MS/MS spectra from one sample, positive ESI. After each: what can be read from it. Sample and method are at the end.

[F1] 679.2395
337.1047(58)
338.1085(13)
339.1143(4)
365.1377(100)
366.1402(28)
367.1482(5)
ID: Candidate ion formulas, none certain: C29H43O18+ (91% of fragment height). RT = 210 s

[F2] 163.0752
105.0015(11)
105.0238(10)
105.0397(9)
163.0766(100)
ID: Ion formula probably C10H11O2+. This scan alone may not settle the call. RT = 216 s

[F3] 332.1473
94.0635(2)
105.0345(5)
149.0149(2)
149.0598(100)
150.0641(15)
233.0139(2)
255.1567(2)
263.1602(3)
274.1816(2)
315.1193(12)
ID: The ion is C18H22NO5+. This scan alone may not settle the call. RT = 218 s.
Fragment ions: m/z 315.1193 C18H19O5+ loss of NH3; m/z 149.0598 C9H9O2+ loss of C9H13NO3; m/z 105.0345 C7H5O+
Chance of each structure for C18H18O5 [M+NH4]+: Diethylene glycol dibenzoate, O=C(OCCOCCOC(=O)c1ccccc1)c1ccccc1, p=0.30; other, p=0.70

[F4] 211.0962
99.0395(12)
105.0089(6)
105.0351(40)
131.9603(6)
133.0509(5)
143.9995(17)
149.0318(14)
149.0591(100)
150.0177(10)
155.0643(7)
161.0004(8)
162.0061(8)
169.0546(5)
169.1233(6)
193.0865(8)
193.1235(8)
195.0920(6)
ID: Likely 2-(2-Hydroxyethoxy)ethyl benzoate, O=C(OCCOCCO)c1ccccc1 (C11H14O4, [M+H]+). Class: Benzene and substituted derivatives. This scan alone may not settle the call. RT = 218 s.
Fragment ions: m/z 193.0865 C11H13O3+ loss of H2O; m/z 149.0591 C9H9O2+ (*CCOC(=O)c1ccccc1); m/z 133.0509 C5H9O4+ (*C(=O)OCCOCCO); m/z 105.0351 C7H5O+ benzoyl
Chance of each structure for C11H14O4 [M+H]+: 2-(2-Hydroxyethoxy)ethyl benzoate, O=C(OCCOCCO)c1ccccc1, p=0.71; other, p=0.29

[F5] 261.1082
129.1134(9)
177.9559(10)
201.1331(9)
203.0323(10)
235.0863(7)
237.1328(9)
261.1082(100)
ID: Ion formula probably C13H18NaO4+. This ion alone may not settle the call. RT = 219 s

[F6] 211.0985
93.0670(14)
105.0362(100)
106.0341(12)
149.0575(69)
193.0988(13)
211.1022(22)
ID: The ion is C11H15O4+. This scan alone may not settle the call. Much of the strong signal is not assigned to this ion. RT = 219 s

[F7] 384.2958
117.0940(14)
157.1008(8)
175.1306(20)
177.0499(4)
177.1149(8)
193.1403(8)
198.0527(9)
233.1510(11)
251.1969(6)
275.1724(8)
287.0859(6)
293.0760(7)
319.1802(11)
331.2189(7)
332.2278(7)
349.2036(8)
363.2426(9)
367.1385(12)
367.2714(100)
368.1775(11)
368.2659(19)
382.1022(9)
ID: Losses from the precursor: NH3 to 367.2714. RT = 221 s

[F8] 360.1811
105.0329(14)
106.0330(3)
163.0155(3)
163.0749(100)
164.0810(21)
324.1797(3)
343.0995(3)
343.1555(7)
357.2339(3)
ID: Ion formula probably C20H26NO5+. This scan alone may not settle the call. RT = 225 s.
Fragment ions: m/z 343.1555 C20H23O5+ loss of NH3; m/z 163.0749 C10H11O2+ loss of C10H15NO3; m/z 105.0329 C7H5O+

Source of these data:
Acquired on: maXis
Method: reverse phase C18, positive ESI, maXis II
Run type: blank
Dataset: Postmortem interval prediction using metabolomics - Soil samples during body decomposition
